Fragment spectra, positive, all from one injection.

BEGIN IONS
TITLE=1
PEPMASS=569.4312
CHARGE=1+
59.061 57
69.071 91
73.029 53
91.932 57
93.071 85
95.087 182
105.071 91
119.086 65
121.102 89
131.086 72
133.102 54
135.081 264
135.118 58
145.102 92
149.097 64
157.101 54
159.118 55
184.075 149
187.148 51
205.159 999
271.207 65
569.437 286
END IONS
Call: C40H57O2+; most likely C40H56O2 as [M+H]+. No structure assigned. Retention time: 12.8 min.

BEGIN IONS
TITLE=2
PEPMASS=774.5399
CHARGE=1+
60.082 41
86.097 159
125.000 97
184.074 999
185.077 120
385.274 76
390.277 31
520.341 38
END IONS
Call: Best ion formula, uncertain: C45H77NO7P+. A better scan would help confirm this. Retention time: 12.8 min.

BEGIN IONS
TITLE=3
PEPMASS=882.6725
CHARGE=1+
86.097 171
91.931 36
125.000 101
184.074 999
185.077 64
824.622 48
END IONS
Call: Best ion formula, uncertain: C51H95NO8P+. Retention time: 13.3 min.

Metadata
Organism: Homo sapiens
Mass spectrometer: Q-Exactive
Preparation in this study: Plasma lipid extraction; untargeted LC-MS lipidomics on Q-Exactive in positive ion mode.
Material: plasma
Method: positive mode LC-MS, Q-Exactive
Clinical group: early-stage lung cancer
Study: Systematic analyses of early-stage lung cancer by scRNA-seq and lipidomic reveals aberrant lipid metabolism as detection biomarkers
